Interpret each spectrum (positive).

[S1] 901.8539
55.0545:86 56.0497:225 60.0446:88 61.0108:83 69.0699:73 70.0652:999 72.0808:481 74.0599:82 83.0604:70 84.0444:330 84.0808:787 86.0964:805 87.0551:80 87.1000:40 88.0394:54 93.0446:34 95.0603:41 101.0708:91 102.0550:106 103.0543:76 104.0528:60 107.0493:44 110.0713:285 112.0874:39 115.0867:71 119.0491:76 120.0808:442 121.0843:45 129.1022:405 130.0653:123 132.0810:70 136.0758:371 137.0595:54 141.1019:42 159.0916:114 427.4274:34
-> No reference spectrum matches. No formula scored well. By mass alone: 159.0916 C10H11N2+, 136.0758 C8H10NO+, 132.0810 C9H10N+, 130.0653 C9H8N+, 129.1022 C6H13N2O+, 120.0808 C8H10N+, 115.0867 C5H11N2O+, 110.0713 C5H8N3+, 103.0543 C8H7+, 102.0550 C4H8NO2+, 101.0708 C4H9N2O+, 88.0394 C3H6NO2+, 87.0551 C3H7N2O+, 86.0964 C5H12N+, 84.0808 C5H10N+, 84.0444 C4H6NO+, 83.0604 C4H7N2+, 74.0599 C3H8NO+, 72.0808 C4H10N+, 70.0652 C4H8N+, 69.0699 C5H9+, 60.0446 C2H6NO+, 56.0497 C3H6N+, 55.0545 C4H7+. Retention time: 5.0 min.

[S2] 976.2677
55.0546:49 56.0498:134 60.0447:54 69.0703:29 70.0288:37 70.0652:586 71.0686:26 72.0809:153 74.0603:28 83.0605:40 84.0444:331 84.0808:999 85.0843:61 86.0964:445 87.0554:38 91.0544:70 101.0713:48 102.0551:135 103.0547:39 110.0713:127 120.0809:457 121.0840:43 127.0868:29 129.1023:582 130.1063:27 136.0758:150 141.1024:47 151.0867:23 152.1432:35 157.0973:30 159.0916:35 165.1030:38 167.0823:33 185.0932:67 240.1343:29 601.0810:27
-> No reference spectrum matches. No formula scored well. By mass alone: 136.0758 C8H10NO+, 129.1023 C6H13N2O+, 120.0809 C8H10N+, 110.0713 C5H8N3+, 102.0551 C4H8NO2+, 91.0544 C7H7+, 86.0964 C5H12N+, 84.0808 C5H10N+, 84.0444 C4H6NO+, 72.0809 C4H10N+, 70.0652 C4H8N+, 60.0447 C2H6NO+, 56.0498 C3H6N+. Retention time: 5.1 min.

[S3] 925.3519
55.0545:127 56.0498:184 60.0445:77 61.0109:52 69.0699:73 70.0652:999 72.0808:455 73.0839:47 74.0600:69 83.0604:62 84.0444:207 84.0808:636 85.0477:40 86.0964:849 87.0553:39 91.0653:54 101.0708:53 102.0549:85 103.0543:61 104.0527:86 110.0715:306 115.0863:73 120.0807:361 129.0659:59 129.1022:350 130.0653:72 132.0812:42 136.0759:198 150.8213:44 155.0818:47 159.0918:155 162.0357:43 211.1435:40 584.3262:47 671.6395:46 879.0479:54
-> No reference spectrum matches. No formula scored well. By mass alone: 159.0918 C10H11N2+, 136.0759 C8H10NO+, 130.0653 C9H8N+, 129.1022 C6H13N2O+, 129.0659 C5H9N2O2+, 120.0807 C8H10N+, 115.0863 C5H11N2O+, 110.0715 C5H8N3+, 103.0543 C8H7+, 102.0549 C4H8NO2+, 101.0708 C4H9N2O+, 86.0964 C5H12N+, 84.0808 C5H10N+, 84.0444 C4H6NO+, 83.0604 C4H7N2+, 74.0600 C3H8NO+, 72.0808 C4H10N+, 70.0652 C4H8N+, 69.0699 C5H9+, 60.0445 C2H6NO+, 56.0498 C3H6N+, 55.0545 C4H7+. Retention time: 5.0 min.

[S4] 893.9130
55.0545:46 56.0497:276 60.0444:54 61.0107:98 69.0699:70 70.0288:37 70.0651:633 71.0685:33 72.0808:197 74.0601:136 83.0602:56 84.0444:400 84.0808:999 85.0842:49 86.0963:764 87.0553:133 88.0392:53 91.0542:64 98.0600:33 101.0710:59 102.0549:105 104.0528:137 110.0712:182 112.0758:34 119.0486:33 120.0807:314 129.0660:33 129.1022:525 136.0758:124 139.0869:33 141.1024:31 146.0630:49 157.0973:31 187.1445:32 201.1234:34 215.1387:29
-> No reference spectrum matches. No formula scored well. By mass alone: 136.0758 C8H10NO+, 129.1022 C6H13N2O+, 120.0807 C8H10N+, 110.0712 C5H8N3+, 102.0549 C4H8NO2+, 101.0710 C4H9N2O+, 91.0542 C7H7+, 88.0392 C3H6NO2+, 87.0553 C3H7N2O+, 86.0963 C5H12N+, 84.0808 C5H10N+, 84.0444 C4H6NO+, 83.0602 C4H7N2+, 74.0601 C3H8NO+, 72.0808 C4H10N+, 70.0651 C4H8N+, 69.0699 C5H9+, 60.0444 C2H6NO+, 56.0497 C3H6N+. Retention time: 5.1 min.

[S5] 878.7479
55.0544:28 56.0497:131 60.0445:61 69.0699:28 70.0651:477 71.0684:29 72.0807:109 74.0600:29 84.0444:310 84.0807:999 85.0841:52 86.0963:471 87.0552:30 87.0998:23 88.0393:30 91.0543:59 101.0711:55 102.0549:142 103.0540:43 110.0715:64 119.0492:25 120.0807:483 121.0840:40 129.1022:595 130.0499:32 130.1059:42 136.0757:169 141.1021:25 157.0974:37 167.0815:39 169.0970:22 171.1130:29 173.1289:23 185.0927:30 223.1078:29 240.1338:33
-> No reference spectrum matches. No formula scored well. By mass alone: 136.0757 C8H10NO+, 129.1022 C6H13N2O+, 120.0807 C8H10N+, 110.0715 C5H8N3+, 102.0549 C4H8NO2+, 101.0711 C4H9N2O+, 91.0543 C7H7+, 86.0963 C5H12N+, 84.0807 C5H10N+, 84.0444 C4H6NO+, 72.0807 C4H10N+, 70.0651 C4H8N+, 60.0445 C2H6NO+, 56.0497 C3H6N+. Retention time: 5.0 min.

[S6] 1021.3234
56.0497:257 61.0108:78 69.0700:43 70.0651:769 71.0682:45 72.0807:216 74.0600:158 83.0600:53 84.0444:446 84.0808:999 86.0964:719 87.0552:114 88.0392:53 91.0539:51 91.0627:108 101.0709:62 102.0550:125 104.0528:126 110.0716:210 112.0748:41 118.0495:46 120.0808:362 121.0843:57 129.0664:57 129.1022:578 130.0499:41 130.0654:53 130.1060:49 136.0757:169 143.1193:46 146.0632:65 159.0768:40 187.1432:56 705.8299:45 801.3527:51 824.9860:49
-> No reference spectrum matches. No formula scored well. By mass alone: 136.0757 C8H10NO+, 130.0654 C9H8N+, 129.1022 C6H13N2O+, 129.0664 C5H9N2O2+, 120.0808 C8H10N+, 110.0716 C5H8N3+, 102.0550 C4H8NO2+, 101.0709 C4H9N2O+, 91.0539 C7H7+, 88.0392 C3H6NO2+, 87.0552 C3H7N2O+, 86.0964 C5H12N+, 84.0808 C5H10N+, 84.0444 C4H6NO+, 83.0600 C4H7N2+, 74.0600 C3H8NO+, 72.0807 C4H10N+, 70.0651 C4H8N+, 56.0497 C3H6N+. Retention time: 5.1 min.

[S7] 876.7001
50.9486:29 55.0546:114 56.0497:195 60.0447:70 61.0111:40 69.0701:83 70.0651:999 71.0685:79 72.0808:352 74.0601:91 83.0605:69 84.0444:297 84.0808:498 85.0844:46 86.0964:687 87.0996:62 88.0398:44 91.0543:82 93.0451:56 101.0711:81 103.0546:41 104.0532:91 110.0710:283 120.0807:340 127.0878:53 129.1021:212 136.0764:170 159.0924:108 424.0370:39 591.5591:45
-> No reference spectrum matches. No formula scored well. By mass alone: 129.1021 C6H13N2O+, 120.0807 C8H10N+, 110.0710 C5H8N3+, 101.0711 C4H9N2O+, 93.0451 C5H5N2+, 91.0543 C7H7+, 86.0964 C5H12N+, 84.0808 C5H10N+, 84.0444 C4H6NO+, 83.0605 C4H7N2+, 74.0601 C3H8NO+, 72.0808 C4H10N+, 70.0651 C4H8N+, 69.0701 C5H9+, 60.0447 C2H6NO+, 56.0497 C3H6N+, 55.0546 C4H7+. Retention time: 5.0 min.

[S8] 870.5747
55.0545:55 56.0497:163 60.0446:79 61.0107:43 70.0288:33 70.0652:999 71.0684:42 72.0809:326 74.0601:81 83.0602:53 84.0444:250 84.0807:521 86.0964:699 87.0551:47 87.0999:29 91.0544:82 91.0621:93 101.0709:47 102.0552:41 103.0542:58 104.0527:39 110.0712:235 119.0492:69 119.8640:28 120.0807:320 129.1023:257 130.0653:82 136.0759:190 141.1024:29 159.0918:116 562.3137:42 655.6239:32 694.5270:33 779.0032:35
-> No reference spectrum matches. No formula scored well. By mass alone: 159.0918 C10H11N2+, 136.0759 C8H10NO+, 130.0653 C9H8N+, 129.1023 C6H13N2O+, 120.0807 C8H10N+, 110.0712 C5H8N3+, 103.0542 C8H7+, 91.0544 C7H7+, 86.0964 C5H12N+, 84.0807 C5H10N+, 84.0444 C4H6NO+, 83.0602 C4H7N2+, 74.0601 C3H8NO+, 72.0809 C4H10N+, 70.0652 C4H8N+, 60.0446 C2H6NO+, 56.0497 C3H6N+, 55.0545 C4H7+. Retention time: 5.0 min.

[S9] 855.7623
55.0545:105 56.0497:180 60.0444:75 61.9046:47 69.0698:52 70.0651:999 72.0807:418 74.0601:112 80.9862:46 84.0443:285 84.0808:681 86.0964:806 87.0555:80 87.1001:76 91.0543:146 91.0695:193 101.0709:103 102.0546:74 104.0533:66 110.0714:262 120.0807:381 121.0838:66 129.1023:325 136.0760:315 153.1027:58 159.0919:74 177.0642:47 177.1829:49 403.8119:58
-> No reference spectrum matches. No formula scored well. By mass alone: 159.0919 C10H11N2+, 153.1027 C8H13N2O+, 136.0760 C8H10NO+, 129.1023 C6H13N2O+, 120.0807 C8H10N+, 110.0714 C5H8N3+, 102.0546 C4H8NO2+, 101.0709 C4H9N2O+, 91.0543 C7H7+, 87.0555 C3H7N2O+, 86.0964 C5H12N+, 84.0808 C5H10N+, 84.0443 C4H6NO+, 74.0601 C3H8NO+, 72.0807 C4H10N+, 70.0651 C4H8N+, 69.0698 C5H9+, 60.0444 C2H6NO+, 56.0497 C3H6N+, 55.0545 C4H7+. Retention time: 5.1 min.

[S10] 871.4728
55.0544:103[C4H7+] 56.0497:154[C3H6N+] 57.0576:40 61.0108:59 68.0495:39 69.0700:46[C5H9+] 70.0651:999[C4H8N+] 71.0686:63 72.0807:374[C4H10N+] 74.0599:73[C3H8NO+] 79.9513:37 83.0603:71[C4H7N2+] 84.0446:247[C4H6NO+] 84.0808:540[C5H10N+] 86.0964:795[C5H12N+] 87.0551:44[C3H7N2O+] 87.0995:58 88.0394:40[C3H6NO2+] 91.0541:97[C7H7+] 101.0713:56[C4H9N2O+] 102.0550:81[C4H8NO2+] 104.0527:71 110.0714:314[C5H8N3+] 112.0390:33 120.0808:312[C8H10N+] 129.0663:40[C5H9N2O2+] 129.1023:285[C6H13N2O+] 130.0650:65[C9H8N+] 136.0761:286[C8H10NO+] 159.0914:70[C10H11N2+] 161.8777:36 163.8813:34 215.9983:39 219.8576:42 278.9379:36 455.0292:44
-> Tentative composition C46H63N8O9+. Another ion of the same compound would help confirm this. (p = 0.56). Retention time: 5.0 min.

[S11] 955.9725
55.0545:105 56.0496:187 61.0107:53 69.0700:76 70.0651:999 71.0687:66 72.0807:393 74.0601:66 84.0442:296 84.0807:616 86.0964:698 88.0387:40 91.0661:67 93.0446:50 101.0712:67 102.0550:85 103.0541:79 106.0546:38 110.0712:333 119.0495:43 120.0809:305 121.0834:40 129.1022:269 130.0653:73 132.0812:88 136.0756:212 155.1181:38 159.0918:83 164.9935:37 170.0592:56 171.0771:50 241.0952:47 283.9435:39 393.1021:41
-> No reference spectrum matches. No formula scored well. By mass alone: 159.0918 C10H11N2+, 136.0756 C8H10NO+, 132.0812 C9H10N+, 130.0653 C9H8N+, 129.1022 C6H13N2O+, 120.0809 C8H10N+, 110.0712 C5H8N3+, 103.0541 C8H7+, 102.0550 C4H8NO2+, 101.0712 C4H9N2O+, 93.0446 C5H5N2+, 86.0964 C5H12N+, 84.0807 C5H10N+, 84.0442 C4H6NO+, 74.0601 C3H8NO+, 72.0807 C4H10N+, 70.0651 C4H8N+, 69.0700 C5H9+, 56.0496 C3H6N+, 55.0545 C4H7+. Retention time: 5.0 min.

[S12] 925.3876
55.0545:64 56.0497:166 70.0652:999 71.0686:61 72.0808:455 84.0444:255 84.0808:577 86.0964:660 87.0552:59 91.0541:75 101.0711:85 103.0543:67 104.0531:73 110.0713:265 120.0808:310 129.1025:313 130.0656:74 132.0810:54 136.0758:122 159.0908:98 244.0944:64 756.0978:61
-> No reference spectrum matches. No formula scored well. By mass alone: 136.0758 C8H10NO+, 132.0810 C9H10N+, 130.0656 C9H8N+, 129.1025 C6H13N2O+, 120.0808 C8H10N+, 110.0713 C5H8N3+, 103.0543 C8H7+, 101.0711 C4H9N2O+, 91.0541 C7H7+, 87.0552 C3H7N2O+, 86.0964 C5H12N+, 84.0808 C5H10N+, 84.0444 C4H6NO+, 72.0808 C4H10N+, 70.0652 C4H8N+, 56.0497 C3H6N+, 55.0545 C4H7+. Retention time: 5.1 min.

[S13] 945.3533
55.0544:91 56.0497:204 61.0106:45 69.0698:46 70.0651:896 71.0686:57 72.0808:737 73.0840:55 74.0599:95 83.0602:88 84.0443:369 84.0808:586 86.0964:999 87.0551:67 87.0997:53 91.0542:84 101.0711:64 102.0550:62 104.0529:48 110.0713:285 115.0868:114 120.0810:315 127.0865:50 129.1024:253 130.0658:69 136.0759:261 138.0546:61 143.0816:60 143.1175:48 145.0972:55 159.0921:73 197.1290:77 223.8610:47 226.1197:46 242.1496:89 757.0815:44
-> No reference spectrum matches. No formula scored well. By mass alone: 159.0921 C10H11N2+, 145.0972 C6H13N2O2+, 143.0816 C6H11N2O2+, 138.0546 C7H8NO2+, 136.0759 C8H10NO+, 129.1024 C6H13N2O+, 127.0865 C6H11N2O+, 120.0810 C8H10N+, 115.0868 C5H11N2O+, 110.0713 C5H8N3+, 102.0550 C4H8NO2+, 101.0711 C4H9N2O+, 91.0542 C7H7+, 87.0551 C3H7N2O+, 86.0964 C5H12N+, 84.0808 C5H10N+, 84.0443 C4H6NO+, 83.0602 C4H7N2+, 74.0599 C3H8NO+, 72.0808 C4H10N+, 70.0651 C4H8N+, 56.0497 C3H6N+, 55.0544 C4H7+. Retention time: 5.0 min.

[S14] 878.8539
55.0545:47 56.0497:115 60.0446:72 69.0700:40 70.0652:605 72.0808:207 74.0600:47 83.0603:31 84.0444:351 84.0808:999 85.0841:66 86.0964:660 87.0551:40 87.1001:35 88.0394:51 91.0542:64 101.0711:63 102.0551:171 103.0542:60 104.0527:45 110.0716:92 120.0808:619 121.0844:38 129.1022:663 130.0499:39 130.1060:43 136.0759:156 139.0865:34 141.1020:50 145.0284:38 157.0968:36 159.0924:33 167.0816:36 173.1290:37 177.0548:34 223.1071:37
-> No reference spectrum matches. No formula scored well. By mass alone: 136.0759 C8H10NO+, 129.1022 C6H13N2O+, 120.0808 C8H10N+, 110.0716 C5H8N3+, 103.0542 C8H7+, 102.0551 C4H8NO2+, 101.0711 C4H9N2O+, 91.0542 C7H7+, 88.0394 C3H6NO2+, 86.0964 C5H12N+, 84.0808 C5H10N+, 84.0444 C4H6NO+, 72.0808 C4H10N+, 70.0652 C4H8N+, 60.0446 C2H6NO+, 56.0497 C3H6N+. Retention time: 5.1 min.

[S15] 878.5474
55.0544:37 56.0498:161[C3H6N+] 60.0445:58[C2H6NO+] 61.0107:27 69.0699:41[C5H9+] 70.0288:30 70.0651:570[C4H8N+] 72.0807:165[C4H10N+] 74.0599:41[C3H8NO+] 83.0602:29 84.0444:292[C4H6NO+] 84.0807:999[C5H10N+] 85.0841:52 86.0964:512[C5H12N+] 87.0551:40[C3H7N2O+] 87.0996:31 88.0391:28 101.0711:62[C4H9N2O+] 102.0550:150[C4H8NO2+] 103.0542:46[C8H7+] 110.0712:91[C5H8N3+] 111.0918:28 120.0809:517[C8H10N+] 121.0840:34 129.0653:26 129.1022:605[C6H13N2O+] 130.0500:24 130.1055:36 136.0759:198[C8H10NO+] 141.0653:26 141.1023:52[C7H13N2O+] 157.0967:24 159.0917:26 167.0813:41[C8H11N2O2+] 173.1279:28 223.1080:30
-> Likely formula C23H34N4O4 ([2M+NH4]+, ion C46H72N9O8+). Another ion of the same compound would help confirm this. (p = 0.79). Retention time: 5.1 min.

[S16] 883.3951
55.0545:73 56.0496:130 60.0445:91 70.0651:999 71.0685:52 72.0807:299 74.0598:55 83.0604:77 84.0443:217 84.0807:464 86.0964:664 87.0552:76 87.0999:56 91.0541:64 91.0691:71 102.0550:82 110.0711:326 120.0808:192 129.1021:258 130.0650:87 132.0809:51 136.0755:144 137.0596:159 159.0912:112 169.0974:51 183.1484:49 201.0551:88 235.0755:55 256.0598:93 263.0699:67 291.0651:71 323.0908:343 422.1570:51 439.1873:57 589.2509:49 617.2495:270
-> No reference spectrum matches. No formula scored well. By mass alone: 169.0974 C8H13N2O2+, 159.0912 C10H11N2+, 136.0755 C8H10NO+, 132.0809 C9H10N+, 130.0650 C9H8N+, 129.1021 C6H13N2O+, 120.0808 C8H10N+, 110.0711 C5H8N3+, 102.0550 C4H8NO2+, 91.0541 C7H7+, 87.0552 C3H7N2O+, 86.0964 C5H12N+, 84.0807 C5H10N+, 84.0443 C4H6NO+, 83.0604 C4H7N2+, 74.0598 C3H8NO+, 72.0807 C4H10N+, 70.0651 C4H8N+, 60.0445 C2H6NO+, 56.0496 C3H6N+, 55.0545 C4H7+. Retention time: 5.0 min.

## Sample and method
Sample origin: Mus musculus
Instrument: Q Exactive
Material: cecum
Extract: 70% methanol
Title: BAAT knockout mouse metabolome
